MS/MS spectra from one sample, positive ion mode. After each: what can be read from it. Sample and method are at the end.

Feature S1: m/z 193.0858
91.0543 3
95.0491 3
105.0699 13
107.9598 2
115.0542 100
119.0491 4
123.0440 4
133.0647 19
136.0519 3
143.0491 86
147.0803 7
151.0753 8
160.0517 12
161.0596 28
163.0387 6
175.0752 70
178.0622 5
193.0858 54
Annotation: Likely Dehydrozingerone, COc1cc(C=CC(C)=O)ccc1O (C11H12O3, [M+H]+). Class: Cinnamic acids and derivatives.
Ranked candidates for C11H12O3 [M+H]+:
  Dehydrozingerone, COc1cc(C=CC(C)=O)ccc1O (79%)
  4-(3-hydroxy-4-methoxyphenyl)but-3-en-2-one, COc1ccc(C=CC(C)=O)cc1O (3%)
  other (18%)
Peaks:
  105.0699 C8H9+ (C3H4O3 lost)
  115.0542 C9H7+ (C2H6O3 lost)
  133.0647 C9H9O+ (C2H4O2 lost)
  143.0491 C10H7O+ (CH6O2 lost)
  147.0803 C10H11O+ (CH2O2 lost)
  151.0753 C9H11O2+ (C2H2O lost)
  160.0517 C10H8O2+•
  161.0596 C10H9O2+ (CH4O lost)
  163.0387 C9H7O3+ caffeoyl acylium
  175.0752 C11H11O2+ (H2O lost)
  193.0858 C11H13O3+ precursor

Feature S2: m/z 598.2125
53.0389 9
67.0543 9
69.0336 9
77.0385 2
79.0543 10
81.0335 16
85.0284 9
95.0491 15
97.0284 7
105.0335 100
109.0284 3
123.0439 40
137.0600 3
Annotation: Likely O=C(OCC1OC(Oc2ccc(O)cc2COC(=O)C2(O)C(O)CCC(O)C2O)C(O)C(O)C1O)c1ccccc1 or a close isomer (C27H32O14, [M+NH4]+). Class: Organooxygen compounds.
Ranked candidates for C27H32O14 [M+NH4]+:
  O=C(OCC1OC(Oc2ccc(O)cc2COC(=O)C2(O)C(O)CCC(O)C2O)C(O)C(O)C1O)c1ccccc1 (49%)
  other (51%)
Peaks:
  53.0389 C4H5+
  67.0543 C5H7+
  69.0336 C4H5O+
  79.0543 C6H7+
  81.0335 C5H5O+
  85.0284 C4H5O2+
  95.0491 C6H7O+
  97.0284 C5H5O2+
  105.0335 C7H5O+
  123.0439 C7H7O2+

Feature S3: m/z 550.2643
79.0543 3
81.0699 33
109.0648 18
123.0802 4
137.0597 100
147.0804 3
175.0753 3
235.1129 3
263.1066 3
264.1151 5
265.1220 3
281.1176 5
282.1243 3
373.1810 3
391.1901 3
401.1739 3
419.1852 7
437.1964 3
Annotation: Ion C28H40NO10+, likely [M+NH4]+ of C28H36O10; structure open.
Ranked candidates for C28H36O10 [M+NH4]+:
  Wuweizidilactone H, CC1=CC2(CC(C)C3CC4OC45C4C(O)CC6C(C)(C)OC7CC(=O)OC76CC4(O)CC(O)C35O2)OC1=O (14%)
  other (86%)
Peaks:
  81.0699 C6H9+
  109.0648 C7H9O+
  137.0597 C8H9O2+
  281.1176 C18H17O3+
  419.1852 C26H27O5+ (C2H13NO5 lost)

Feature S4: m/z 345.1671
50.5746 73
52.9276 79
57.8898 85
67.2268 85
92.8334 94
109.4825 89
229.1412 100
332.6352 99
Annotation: Best ion formula, uncertain: C18H26NaO5+. Some main peaks are unassigned, so the spectrum may be mixed.

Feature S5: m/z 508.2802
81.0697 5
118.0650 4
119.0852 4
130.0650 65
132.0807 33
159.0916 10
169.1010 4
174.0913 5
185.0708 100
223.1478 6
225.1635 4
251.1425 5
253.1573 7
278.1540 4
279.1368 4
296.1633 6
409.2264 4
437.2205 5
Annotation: Ion C29H38N3O5+, likely [M+NH4]+ of C29H34N2O5; structure open. Class: Cytochalasans.
Peaks:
  81.0697 C6H9+
  118.0650 C8H8N+
  130.0650 C9H8N+
  132.0807 C9H10N+
  159.0916 C10H11N2+
  174.0913 C11H12NO+
  185.0708 C11H9N2O+
  223.1478 C17H19+
  225.1635 C17H21+
  251.1425 C18H19O+
  278.1540 C19H20NO+
  409.2264 C28H29N2O+ (CH9NO4 lost)

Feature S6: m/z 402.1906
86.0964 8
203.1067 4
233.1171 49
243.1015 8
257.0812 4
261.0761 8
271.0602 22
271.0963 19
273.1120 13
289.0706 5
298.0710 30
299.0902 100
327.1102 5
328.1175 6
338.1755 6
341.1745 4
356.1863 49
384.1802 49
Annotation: Ion C22H28NO6+, likely [M+H]+ of C22H27NO6; structure open.
Ranked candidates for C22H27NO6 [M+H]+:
  Globosumin, CCC(C)C1NC(=O)C(O)(C2=Cc3c(oc(C)c(C)c3=O)C(C)(CC)C2=O)C1=O (28%)
  CCC(C)C1(O)NC(=O)C2(C3=Cc4c(oc(C)c(C)c4=O)C(C)(CC)C3=O)OC21 (in silico) (4%)
  other (68%)
Peaks:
  86.0964 C5H12N+
  203.1067 C13H15O2+ (C9H13NO4 lost)
  233.1171 C14H17O3+ (C8H11NO3 lost)
  243.1015 C15H15O3+ (C7H13NO3 lost)
  261.0761 C14H13O5+ (C8H15NO lost)
  271.0602 C15H11O5+ (C7H17NO lost)
  271.0963 C16H15O4+ (C6H13NO2 lost)
  273.1120 C16H17O4+ (C6H11NO2 lost)
  289.0706 C15H13O6+ (C7H15N lost)
  328.1175 C18H18NO5+ (C4H10O lost)
  338.1755 C21H24NO3+ (CH2O2 + H2O lost)
  356.1863 C21H26NO4+ (CH2O2 lost)
  384.1802 C22H26NO5+ (H2O lost)

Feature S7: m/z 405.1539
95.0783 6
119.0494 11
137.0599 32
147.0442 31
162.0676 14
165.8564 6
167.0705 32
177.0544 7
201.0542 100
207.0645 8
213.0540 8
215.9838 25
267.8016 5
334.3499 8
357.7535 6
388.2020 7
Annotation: Best ion formula, uncertain: C21H25O8+.
Peaks:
  119.0494 C8H7O+
  137.0599 C8H9O2+
  147.0442 C9H7O2+
  162.0676 C10H10O2+•
  167.0705 C9H11O3+
  177.0544 C10H9O3+
  201.0542 C12H9O3+
  207.0645 C11H11O4+ (C10H14O4 lost)
  213.0540 C13H9O3+ (C8H16O5 lost)

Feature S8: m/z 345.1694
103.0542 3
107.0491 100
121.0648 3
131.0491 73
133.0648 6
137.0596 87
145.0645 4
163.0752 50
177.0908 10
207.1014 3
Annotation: [M+H]+ of C20H24O5; best candidate, uncertain: COc1cc(CCC(O)CC(=O)CCc2ccc(O)cc2)ccc1O. Class: Diarylheptanoids.
Ranked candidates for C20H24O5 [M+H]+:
  COc1cc(CCC(O)CC(=O)CCc2ccc(O)cc2)ccc1O (55%)
  other (45%)
Peaks:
  107.0491 C7H7O+
  131.0491 C9H7O+
  133.0648 C9H9O+
  137.0596 C8H9O2+
  163.0752 C10H11O2+ (C10H14O3 lost)
  177.0908 C11H13O2+ (C9H12O3 lost)

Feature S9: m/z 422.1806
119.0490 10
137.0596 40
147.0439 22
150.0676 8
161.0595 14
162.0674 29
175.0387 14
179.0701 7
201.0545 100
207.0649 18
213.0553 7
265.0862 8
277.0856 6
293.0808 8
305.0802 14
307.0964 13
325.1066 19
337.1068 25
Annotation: [M+NH4]+ of C21H24O8; best candidate, uncertain: COC(=O)C=Cc1ccc(OC(CO)C(O)c2ccc(O)c(OC)c2)c(OC)c1.
Ranked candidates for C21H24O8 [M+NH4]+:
  COC(=O)C=Cc1ccc(OC(CO)C(O)c2ccc(O)c(OC)c2)c(OC)c1 (64%)
  COC(=O)C=Cc1ccc(Oc2ccc(C(O)C(O)CO)cc2OC)c(OC)c1 (3%)
  other (33%)
Peaks:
  119.0490 C8H7O+
  137.0596 C8H9O2+
  147.0439 C9H7O2+
  161.0595 C10H9O2+
  162.0674 C10H10O2+•
  175.0387 C10H7O3+
  179.0701 C10H11O3+
  201.0545 C12H9O3+
  207.0649 C11H11O4+
  213.0553 C13H9O3+
  277.0856 C18H13O3+ (C3H15NO5 lost)
  293.0808 C18H13O4+ (C3H15NO4 lost)
  305.0802 C19H13O4+ (C2H15NO4 lost)
  307.0964 C19H15O4+ (C2H13NO4 lost)
  325.1066 C19H17O5+ (C2H11NO3 lost)
  337.1068 C20H17O5+ (CH11NO3 lost)

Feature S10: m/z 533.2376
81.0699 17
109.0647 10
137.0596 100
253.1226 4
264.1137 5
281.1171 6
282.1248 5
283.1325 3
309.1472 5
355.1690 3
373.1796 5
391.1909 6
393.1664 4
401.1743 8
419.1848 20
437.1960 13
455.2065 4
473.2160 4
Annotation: Ion C28H37O10+, likely [M+H]+ of C28H36O10; structure open.
Ranked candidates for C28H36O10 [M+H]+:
  Wuweizidilactone H, CC1=CC2(CC(C)C3CC4OC45C4C(O)CC6C(C)(C)OC7CC(=O)OC76CC4(O)CC(O)C35O2)OC1=O (15%)
  other (85%)
Peaks:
  81.0699 C6H9+
  109.0647 C7H9O+
  137.0596 C8H9O2+
  281.1171 C18H17O3+
  373.1796 C25H25O3+ (C3H12O7 lost)
  391.1909 C25H27O4+ (C3H10O6 lost)
  401.1743 C26H25O4+ (C2H12O6 lost)
  419.1848 C26H27O5+ (C2H10O5 lost)
  437.1960 C26H29O6+ (C2H8O4 lost)
  455.2065 C26H31O7+ (C2H6O3 lost)

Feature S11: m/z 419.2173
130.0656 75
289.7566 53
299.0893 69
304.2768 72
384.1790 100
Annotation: Ion formula C22H31N2O6+; adduct and structure open. Another ion of the same compound would help confirm this. Some main peaks are unassigned, so the spectrum may be mixed.

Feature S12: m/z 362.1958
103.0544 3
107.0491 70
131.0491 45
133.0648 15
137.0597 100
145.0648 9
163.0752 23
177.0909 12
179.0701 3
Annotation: [M+NH4]+ of C20H24O5; best candidate, uncertain: COc1cc(CCC(O)CC(=O)CCc2ccc(O)cc2)ccc1O.
Ranked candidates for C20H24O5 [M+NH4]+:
  COc1cc(CCC(O)CC(=O)CCc2ccc(O)cc2)ccc1O (63%)
  other (37%)
Peaks:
  107.0491 C7H7O+
  131.0491 C9H7O+
  133.0648 C9H9O+
  137.0597 C8H9O2+
  145.0648 C10H9O+
  163.0752 C10H11O2+ (C10H17NO3 lost)
  177.0909 C11H13O2+ (C9H15NO3 lost)
